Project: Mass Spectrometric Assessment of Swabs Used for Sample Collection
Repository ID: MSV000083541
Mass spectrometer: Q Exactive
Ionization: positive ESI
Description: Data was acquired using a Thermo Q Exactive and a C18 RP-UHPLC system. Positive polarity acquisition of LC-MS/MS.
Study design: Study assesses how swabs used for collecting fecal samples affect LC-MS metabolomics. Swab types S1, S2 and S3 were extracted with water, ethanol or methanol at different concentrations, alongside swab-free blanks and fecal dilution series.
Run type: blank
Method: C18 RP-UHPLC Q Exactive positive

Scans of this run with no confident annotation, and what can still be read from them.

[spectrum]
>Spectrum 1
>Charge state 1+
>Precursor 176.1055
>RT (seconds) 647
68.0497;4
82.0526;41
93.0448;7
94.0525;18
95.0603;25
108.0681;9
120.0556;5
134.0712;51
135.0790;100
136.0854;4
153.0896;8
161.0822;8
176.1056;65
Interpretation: No confident formula. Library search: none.

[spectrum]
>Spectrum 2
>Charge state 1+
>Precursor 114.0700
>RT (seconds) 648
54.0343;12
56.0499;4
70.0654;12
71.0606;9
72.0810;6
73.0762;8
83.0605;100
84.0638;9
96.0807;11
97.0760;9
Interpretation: No confident formula. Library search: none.

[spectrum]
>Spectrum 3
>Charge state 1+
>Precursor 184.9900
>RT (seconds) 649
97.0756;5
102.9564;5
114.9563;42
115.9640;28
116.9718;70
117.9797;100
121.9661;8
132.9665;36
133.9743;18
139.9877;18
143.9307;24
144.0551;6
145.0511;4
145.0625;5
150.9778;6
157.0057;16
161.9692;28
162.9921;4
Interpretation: Reads as inorganic or metal-containing ion. Estimated probability 0.80.

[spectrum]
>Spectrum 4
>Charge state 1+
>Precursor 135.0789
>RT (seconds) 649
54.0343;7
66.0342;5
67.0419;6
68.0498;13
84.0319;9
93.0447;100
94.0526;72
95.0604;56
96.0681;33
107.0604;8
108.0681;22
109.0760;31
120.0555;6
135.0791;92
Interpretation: Losses from the precursor: HCN to 108.0681. No confident formula. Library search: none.

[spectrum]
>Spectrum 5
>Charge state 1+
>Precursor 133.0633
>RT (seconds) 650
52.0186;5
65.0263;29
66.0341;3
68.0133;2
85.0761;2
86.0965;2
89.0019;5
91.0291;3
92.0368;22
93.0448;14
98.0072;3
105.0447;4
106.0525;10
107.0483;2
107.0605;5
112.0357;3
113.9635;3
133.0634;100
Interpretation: Losses from the precursor: HCN to 106.0525. No confident formula. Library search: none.

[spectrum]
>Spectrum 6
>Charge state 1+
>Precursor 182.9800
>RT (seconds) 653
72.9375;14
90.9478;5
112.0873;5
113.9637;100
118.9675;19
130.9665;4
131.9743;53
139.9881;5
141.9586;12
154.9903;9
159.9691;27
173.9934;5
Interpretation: Reads as inorganic or metal-containing ion. Estimated probability 0.80.

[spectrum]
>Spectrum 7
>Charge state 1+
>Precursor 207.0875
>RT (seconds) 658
83.0603;5 "C4H7N2+ loss of C5H4N2O2"
95.0604;18 "C5H7N2+ loss of C4H4N2O2"
115.9636;9
122.0711;12 "C6H8N3+ loss of C3H3NO2"
123.0793;5
124.0870;13 "C6H10N3+ loss of C3HNO2"
137.0820;100 "C6H9N4+ loss of C3H2O2"
148.0871;12 "C8H10N3+ loss of CHNO2"
150.0666;4 "C7H8N3O+ loss of C2H3NO"
161.0827;26 "C8H9N4+ loss of CH2O2"
163.0978;15 "C8H11N4+ loss of CO2"
164.0928;6
165.0772;17 "C7H9N4O+ loss of C2H2O"
165.1133;26
166.0495;6
166.0972;5
179.0923;46 "C8H11N4O+ loss of CO"
Interpretation: Tentative composition C9H11N4O2+. Estimated probability 0.81.

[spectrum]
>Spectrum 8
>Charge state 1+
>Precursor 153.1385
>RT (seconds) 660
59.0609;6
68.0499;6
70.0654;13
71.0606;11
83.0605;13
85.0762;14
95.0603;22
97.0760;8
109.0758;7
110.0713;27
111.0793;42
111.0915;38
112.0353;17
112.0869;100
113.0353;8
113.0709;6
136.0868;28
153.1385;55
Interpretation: Ion formula C9H17N2+; adduct and structure open. Much of the strong signal is not assigned to this ion.

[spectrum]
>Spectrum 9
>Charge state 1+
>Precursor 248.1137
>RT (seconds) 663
95.0603;7 "C5H7N2+ loss of C6H7N3O2"
120.0556;5 "C6H6N3+ loss of C5H8N2O2"
137.0821;59 "C6H9N4+ loss of C5H5NO2"
161.0821;100 "C8H9N4+ loss of C3H5NO2"
165.0776;11 "C7H9N4O+ loss of C4H5NO"
179.0926;77 "C8H11N4O+ loss of C3H3NO"
202.1079;5 "C10H12N5+ loss of CH2O2"
207.0875;10 "C9H11N4O2+ loss of C2H3N"
220.1193;25 "C10H14N5O+ loss of CO"
Interpretation: Tentative composition C11H14N5O2+. Estimated probability 0.61.

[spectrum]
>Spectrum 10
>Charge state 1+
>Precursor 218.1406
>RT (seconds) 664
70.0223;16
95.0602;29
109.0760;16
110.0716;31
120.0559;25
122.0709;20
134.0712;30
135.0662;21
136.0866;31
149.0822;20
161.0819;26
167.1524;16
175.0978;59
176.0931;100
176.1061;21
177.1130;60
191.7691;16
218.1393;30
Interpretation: Losses from the precursor: C3H6 to 176.0931. No confident formula. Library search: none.

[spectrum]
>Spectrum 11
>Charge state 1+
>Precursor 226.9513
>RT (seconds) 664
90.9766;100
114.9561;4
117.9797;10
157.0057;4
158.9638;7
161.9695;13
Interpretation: Reads as inorganic or metal-containing ion. Estimated probability 0.80.

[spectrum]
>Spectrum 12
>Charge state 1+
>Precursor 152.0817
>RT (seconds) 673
69.0450;22 "C3H5N2+ loss of C4H5NO"
70.0654;19 "C4H8N+ loss of C3H2N2O"
83.0604;23 "C4H7N2+ loss of C3H3NO"
88.0043;16
95.0603;18 "C5H7N2+ loss of C2H3NO"
97.0760;23 "C5H9N2+ loss of C2HNO"
109.0759;23 "C6H9N2+ loss of HNCO"
110.0713;85 "C5H8N3+ loss of C2H2O"
111.0792;100
111.0912;42
112.0354;13
112.0871;67
122.0711;27 "C6H8N3+ loss of CH2O"
124.0868;21 "C6H10N3+ loss of CO"
134.0709;12 "C7H8N3+ loss of H2O"
135.0912;11
136.0870;17
152.0817;30 "precursor"
Interpretation: C7H10N3O+; most likely C7H9N3O as [M+H]+. No structure assigned. Estimated probability 0.79.

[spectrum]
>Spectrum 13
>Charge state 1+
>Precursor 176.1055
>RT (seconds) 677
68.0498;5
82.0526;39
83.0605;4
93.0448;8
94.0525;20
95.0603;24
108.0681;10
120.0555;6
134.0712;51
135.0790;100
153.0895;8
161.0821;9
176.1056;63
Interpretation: No confident formula. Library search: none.

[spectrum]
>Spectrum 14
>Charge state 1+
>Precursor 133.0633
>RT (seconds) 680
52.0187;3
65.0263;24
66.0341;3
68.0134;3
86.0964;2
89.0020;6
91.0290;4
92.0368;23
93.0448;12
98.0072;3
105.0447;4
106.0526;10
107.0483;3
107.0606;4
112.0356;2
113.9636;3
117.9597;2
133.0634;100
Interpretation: Losses from the precursor: HCN to 106.0526. No confident formula. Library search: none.

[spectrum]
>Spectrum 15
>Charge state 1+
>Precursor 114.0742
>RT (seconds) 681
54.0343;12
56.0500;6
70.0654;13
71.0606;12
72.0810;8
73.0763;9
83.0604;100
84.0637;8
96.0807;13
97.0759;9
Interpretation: No confident formula. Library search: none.

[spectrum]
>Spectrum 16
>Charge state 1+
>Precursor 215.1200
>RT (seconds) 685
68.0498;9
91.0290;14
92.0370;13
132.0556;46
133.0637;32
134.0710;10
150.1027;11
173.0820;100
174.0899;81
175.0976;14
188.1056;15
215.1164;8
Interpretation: No confident formula. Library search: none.

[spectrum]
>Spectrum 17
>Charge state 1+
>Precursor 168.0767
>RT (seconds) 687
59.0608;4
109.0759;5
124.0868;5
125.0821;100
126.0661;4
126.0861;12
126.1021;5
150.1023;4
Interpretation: Tentative composition C7H10N3O2+. Much of the strong signal is not assigned to this ion.

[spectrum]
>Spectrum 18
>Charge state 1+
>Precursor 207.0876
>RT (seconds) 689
68.0499;4 "C4H6N+ loss of C5H5N3O2"
83.0603;5 "C4H7N2+ loss of C5H4N2O2"
95.0602;22 "C5H7N2+ loss of C4H4N2O2"
115.9638;6
120.0560;4 "C6H6N3+ loss of C3H5NO2"
122.0713;7 "C6H8N3+ loss of C3H3NO2"
124.0500;4 "C5H6N3O+ loss of C4H5NO"
124.0869;7 "C6H10N3+ loss of C3HNO2"
137.0821;100 "C6H9N4+ loss of C3H2O2"
148.0871;6 "C8H10N3+ loss of CHNO2"
161.0827;33 "C8H9N4+ loss of CH2O2"
165.0768;14 "C7H9N4O+ loss of C2H2O"
165.1134;29
166.0502;5
166.0969;12
179.0928;55 "C8H11N4O+ loss of CO"
207.0864;4 "precursor"
Interpretation: Tentative composition C9H11N4O2+. The call may need more than this one scan. Estimated probability 0.84.

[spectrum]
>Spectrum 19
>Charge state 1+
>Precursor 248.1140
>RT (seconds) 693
95.0605;5 "C5H7N2+ loss of C6H7N3O2"
137.0821;56 "C6H9N4+ loss of C5H5NO2"
161.0822;100 "C8H9N4+ loss of C3H5NO2"
162.0860;4
165.0771;10 "C7H9N4O+ loss of C4H5NO"
179.0928;76 "C8H11N4O+ loss of C3H3NO"
202.1087;5 "C10H12N5+ loss of CH2O2"
207.0887;11 "C9H11N4O2+ loss of C2H3N"
220.1196;23 "C10H14N5O+ loss of CO"
Interpretation: Tentative composition C11H14N5O2+. Estimated probability 0.61.

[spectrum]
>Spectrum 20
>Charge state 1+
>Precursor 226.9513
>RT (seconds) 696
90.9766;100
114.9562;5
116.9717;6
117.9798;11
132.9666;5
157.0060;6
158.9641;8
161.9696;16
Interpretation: Reads as inorganic or metal-containing ion. Estimated probability 0.80.

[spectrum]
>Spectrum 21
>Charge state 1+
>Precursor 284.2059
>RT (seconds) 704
80.9479;14
89.0598;100 "C4H9O2+ loss of C8H21NO4"
116.9724;7
133.0856;61 "C6H13O3+ loss of C6H17NO3"
133.8384;6
150.0872;6
151.0968;9 "C6H15O4+ loss of C6H15NO2"
177.1114;10
199.9757;6
220.0383;6
233.9004;8
239.1489;76 "C10H23O6+ loss of C2H7N"
261.8942;8
Interpretation: C12H30NO6+; most likely C12H26O6 as [M+NH4]+. No structure assigned. Likely class: Organooxygen compounds. Estimated probability 0.80.
Candidates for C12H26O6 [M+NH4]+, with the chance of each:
3,6,9,12,15-Pentaoxaheptadecan-1-ol, CCOCCOCCOCCOCCOCCO: 28%
none of these: 72%

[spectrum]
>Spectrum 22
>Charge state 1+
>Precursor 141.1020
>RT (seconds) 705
58.0292;12 "C2H4NO+ loss of C5H9N"
58.0656;29 "C3H8N+ loss of C4H5NO"
59.0608;48 "C2H7N2+ loss of C5H6O"
60.0448;8 "C2H6NO+ loss of C5H7N"
70.0654;9 "C4H8N+ loss of C3H5NO"
82.0652;14 "C5H8N+ loss of C2H5NO"
83.0492;9 "C5H7O+ loss of C2H6N2"
95.0602;7 "C5H7N2+ loss of C2H6O"
98.0712;100
99.0552;33 "C4H7N2O+ loss of C3H6"
99.0745;10
99.0916;54 "C5H11N2+ loss of C2H2O"
100.1119;13
101.0710;12 "C4H9N2O+ loss of C3H4"
122.0712;69
123.0747;10
123.0916;8 "C7H11N2+ loss of H2O"
141.1023;41 "precursor"
Interpretation: Tentative composition C7H13N2O+. Estimated probability 0.51.

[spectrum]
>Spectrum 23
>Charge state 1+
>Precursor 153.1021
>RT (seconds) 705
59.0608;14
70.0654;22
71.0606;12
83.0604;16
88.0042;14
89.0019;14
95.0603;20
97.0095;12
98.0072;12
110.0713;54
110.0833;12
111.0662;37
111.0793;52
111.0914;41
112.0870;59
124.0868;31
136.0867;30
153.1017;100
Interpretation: Tentative composition C8H13N2O+. The call may need more than this one scan.

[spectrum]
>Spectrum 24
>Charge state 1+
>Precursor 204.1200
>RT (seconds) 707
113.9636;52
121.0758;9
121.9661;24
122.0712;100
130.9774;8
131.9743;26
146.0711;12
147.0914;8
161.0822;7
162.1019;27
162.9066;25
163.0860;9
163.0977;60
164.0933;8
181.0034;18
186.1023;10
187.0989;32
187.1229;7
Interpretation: No confident formula. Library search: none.

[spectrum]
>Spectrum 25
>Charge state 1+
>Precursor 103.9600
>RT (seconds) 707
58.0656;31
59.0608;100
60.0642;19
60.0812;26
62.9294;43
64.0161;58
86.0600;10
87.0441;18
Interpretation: No confident formula. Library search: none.
